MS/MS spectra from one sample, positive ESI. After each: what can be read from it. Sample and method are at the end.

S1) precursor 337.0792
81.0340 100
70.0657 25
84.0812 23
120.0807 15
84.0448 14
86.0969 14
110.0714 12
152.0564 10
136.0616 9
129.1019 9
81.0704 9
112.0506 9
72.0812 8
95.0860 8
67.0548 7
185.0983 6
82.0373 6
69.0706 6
By mass alone: 120.0807 C8H10N+, 112.0506 C4H6N3O+, 110.0714 C5H8N3+, 95.0860 C7H11+, 86.0969 C5H12N+, 84.0812 C5H10N+, 84.0448 C4H6NO+, 81.0704 C6H9+, 81.0340 C5H5O+, 72.0812 C4H10N+, 70.0657 C4H8N+, 69.0706 C5H9+, 67.0548 C5H7+. Often a marker: 120.0807 (phenylalanine immonium), 84.0812 (lysine or pipecolate immonium), 70.0657 (proline immonium); isomers are possible. No formula scored well. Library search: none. RT 49 s.

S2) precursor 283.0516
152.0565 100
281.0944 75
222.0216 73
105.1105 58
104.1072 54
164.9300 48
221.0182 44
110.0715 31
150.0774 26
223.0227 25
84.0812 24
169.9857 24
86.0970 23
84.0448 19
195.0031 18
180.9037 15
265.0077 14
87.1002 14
By mass alone: 110.0715 C5H8N3+, 84.0448 C4H6NO+. Often a marker: 110.0715 (histidine immonium), 84.0448 (glutamate or glutamine fragment); isomers are possible. No formula scored well. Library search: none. RT 20 s.

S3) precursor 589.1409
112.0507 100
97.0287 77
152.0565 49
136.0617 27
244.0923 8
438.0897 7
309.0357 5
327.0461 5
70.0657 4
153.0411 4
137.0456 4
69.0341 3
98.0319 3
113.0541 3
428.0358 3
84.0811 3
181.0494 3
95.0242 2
[M+H]+ of C19H25N8O12P; a weak lead is Nc1ccn(C2OC(COP(=O)(O)OC3C(CO)OC(n4cnc5c(=O)[nH]c(N)nc54)C3O)C(O)C2O)c(=O)n1 or something close to it. Class: Pyrimidine nucleotides. Confidence 0.52. RT 30 s.
Peaks:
- 153.0411: C5H5N4O2+
- 112.0507: C4H6N3O+
- 97.0287: C5H5O2+
- 70.0657: C4H8N+
Candidates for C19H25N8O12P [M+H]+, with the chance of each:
- Nc1ccn(C2OC(COP(=O)(O)OC3C(CO)OC(n4cnc5c(=O)[nH]c(N)nc54)C3O)C(O)C2O)c(=O)n1 (0.16)
- Nc1ccn(C2OC(CO)C(OP(=O)(O)OCC3OC(n4cnc5c(=O)[nH]c(N)nc54)C(O)C3O)C2O)c(=O)n1 (0.06)
- N=c1ccn(C2OC(CO)C(O)C2OP(=O)(O)OCC2OC(n3cnc4c(O)nc(=N)[nH]c43)C(O)C2O)c(O)n1 (0.03)
- other (0.75)

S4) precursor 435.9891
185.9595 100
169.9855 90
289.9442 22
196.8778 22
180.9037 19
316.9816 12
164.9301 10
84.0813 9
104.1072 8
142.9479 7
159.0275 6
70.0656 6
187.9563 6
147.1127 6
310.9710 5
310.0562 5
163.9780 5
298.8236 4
Likely inorganic or metal-containing ion. Confidence 0.80. RT 21 s.

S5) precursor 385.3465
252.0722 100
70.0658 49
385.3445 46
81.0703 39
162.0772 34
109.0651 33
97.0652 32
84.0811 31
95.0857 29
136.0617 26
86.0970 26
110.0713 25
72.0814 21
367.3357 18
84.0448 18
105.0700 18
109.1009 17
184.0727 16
By mass alone: 110.0713 C5H8N3+, 109.1009 C8H13+, 109.0651 C7H9O+, 105.0700 C8H9+, 97.0652 C6H9O+, 95.0857 C7H11+, 86.0970 C5H12N+, 84.0811 C5H10N+, 84.0448 C4H6NO+, 81.0703 C6H9+, 72.0814 C4H10N+, 70.0658 C4H8N+. Often a marker: 110.0713 (histidine immonium), 84.0811 (lysine or pipecolate immonium), 84.0448 (glutamate or glutamine fragment); isomers are possible. No formula scored well. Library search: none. RT 74 s.

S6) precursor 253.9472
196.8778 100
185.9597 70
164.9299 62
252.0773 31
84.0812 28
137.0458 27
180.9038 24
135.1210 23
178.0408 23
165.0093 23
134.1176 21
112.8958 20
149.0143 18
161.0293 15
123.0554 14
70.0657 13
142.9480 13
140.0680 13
No formula scored well. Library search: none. RT 18 s.

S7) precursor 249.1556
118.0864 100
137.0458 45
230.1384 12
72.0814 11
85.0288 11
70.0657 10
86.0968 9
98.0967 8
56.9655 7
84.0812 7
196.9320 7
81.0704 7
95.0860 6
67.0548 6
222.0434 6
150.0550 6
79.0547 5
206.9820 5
By mass alone: 118.0864 C5H12NO2+, 86.0968 C5H12N+, 84.0812 C5H10N+, 72.0814 C4H10N+, 70.0657 C4H8N+. No formula scored well. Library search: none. RT 47 s.

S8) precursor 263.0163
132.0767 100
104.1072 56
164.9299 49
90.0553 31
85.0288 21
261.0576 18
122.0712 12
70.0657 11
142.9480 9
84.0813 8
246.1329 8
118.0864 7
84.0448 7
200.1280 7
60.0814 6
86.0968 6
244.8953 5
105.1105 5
By mass alone: 85.0288 C4H5O2+, 84.0448 C4H6NO+, 60.0814 C3H10N+. Often a marker: 85.0288 (the acylcarnitine marker); isomers are possible. No formula scored well. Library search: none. RT 22 s.

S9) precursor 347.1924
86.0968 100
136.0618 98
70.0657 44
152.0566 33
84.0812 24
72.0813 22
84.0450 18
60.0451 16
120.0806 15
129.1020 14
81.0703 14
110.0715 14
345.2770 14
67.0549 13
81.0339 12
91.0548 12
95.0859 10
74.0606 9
C14H27N4O6+; most likely C14H26N4O6 as [M+H]+. No structure assigned. Confidence 0.86. RT 43 s.
Peaks:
- 152.0566: C4H10NO5+
- 129.1020: C6H13N2O+
- 120.0806: C8H10N+
- 110.0715: C5H8N3+
- 95.0859: C7H11+
- 91.0548: C7H7+
- 86.0968: C5H12N+
- 84.0812: C5H10N+
- 84.0450: C4H6NO+
- 81.0703: C6H9+
- 81.0339: C5H5O+
- 74.0606: C3H8NO+
- 72.0813: C4H10N+
- 70.0657: C4H8N+
- 67.0549: C5H7+
- 60.0451: C2H6NO+

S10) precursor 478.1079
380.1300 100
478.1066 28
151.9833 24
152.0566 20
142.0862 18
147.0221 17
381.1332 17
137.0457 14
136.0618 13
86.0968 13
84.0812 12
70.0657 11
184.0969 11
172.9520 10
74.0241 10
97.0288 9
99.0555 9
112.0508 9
By mass alone: 112.0508 C4H6N3O+, 99.0555 C4H7N2O+, 97.0288 C5H5O2+, 86.0968 C5H12N+, 84.0812 C5H10N+, 74.0241 C2H4NO2+, 70.0657 C4H8N+. No formula scored well. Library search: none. RT 32 s.

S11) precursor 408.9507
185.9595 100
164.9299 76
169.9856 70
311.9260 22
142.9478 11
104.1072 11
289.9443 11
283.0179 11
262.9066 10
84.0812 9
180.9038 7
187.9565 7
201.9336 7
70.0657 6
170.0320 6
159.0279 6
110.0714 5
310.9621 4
Likely inorganic or metal-containing ion. Confidence 0.80. RT 21 s.

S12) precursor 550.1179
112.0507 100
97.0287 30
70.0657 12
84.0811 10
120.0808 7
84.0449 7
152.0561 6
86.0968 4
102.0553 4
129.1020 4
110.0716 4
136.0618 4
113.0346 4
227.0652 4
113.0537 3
By mass alone: 120.0808 C8H10N+, 112.0507 C4H6N3O+, 97.0287 C5H5O2+, 84.0811 C5H10N+, 84.0449 C4H6NO+, 70.0657 C4H8N+. No formula scored well. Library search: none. RT 33 s.

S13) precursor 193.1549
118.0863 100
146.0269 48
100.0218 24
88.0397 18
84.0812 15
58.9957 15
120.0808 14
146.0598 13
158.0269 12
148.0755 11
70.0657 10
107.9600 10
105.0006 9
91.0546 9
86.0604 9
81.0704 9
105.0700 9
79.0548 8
By mass alone: 118.0863 C5H12NO2+. No formula scored well. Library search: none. RT 23 s.

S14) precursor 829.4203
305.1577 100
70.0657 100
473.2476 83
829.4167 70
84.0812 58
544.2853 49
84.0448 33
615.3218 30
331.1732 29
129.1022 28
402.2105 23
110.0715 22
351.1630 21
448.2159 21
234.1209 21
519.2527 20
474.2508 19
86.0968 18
By mass alone: 110.0715 C5H8N3+, 86.0968 C5H12N+, 84.0812 C5H10N+, 84.0448 C4H6NO+, 70.0657 C4H8N+. Often a marker: 110.0715 (histidine immonium), 86.0968 (leucine or isoleucine immonium), 84.0812 (lysine or pipecolate immonium); isomers are possible. No formula scored well. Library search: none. RT 128 s.

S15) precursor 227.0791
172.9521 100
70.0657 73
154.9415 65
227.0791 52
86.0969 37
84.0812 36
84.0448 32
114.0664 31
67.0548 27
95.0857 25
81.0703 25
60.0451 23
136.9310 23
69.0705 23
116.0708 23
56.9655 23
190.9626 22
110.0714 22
C8H16KN2O3+; most likely C8H16N2O3 as [M+K]+. No structure assigned. This ion alone may not settle the call. Confidence 0.83. RT 43 s.
Peaks:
- 227.0791: C8H16KN2O3+ precursor
- 116.0708: C5H10NO2+
- 95.0857: C7H11+
- 86.0969: C5H12N+
- 84.0812: C5H10N+
- 84.0448: C4H6NO+
- 81.0703: C6H9+
- 70.0657: C4H8N+
- 69.0705: C5H9+
- 67.0548: C5H7+
- 60.0451: C2H6NO+

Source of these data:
Species: Mus musculus
Instrument: Q Exactive Plus
Health: acute Chagas disease
Time: 17 days after infection
Treatment: infected, carnitine
Method: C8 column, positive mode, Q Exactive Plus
Strain: C3H/HeJ
Material: oesophagus
Dataset: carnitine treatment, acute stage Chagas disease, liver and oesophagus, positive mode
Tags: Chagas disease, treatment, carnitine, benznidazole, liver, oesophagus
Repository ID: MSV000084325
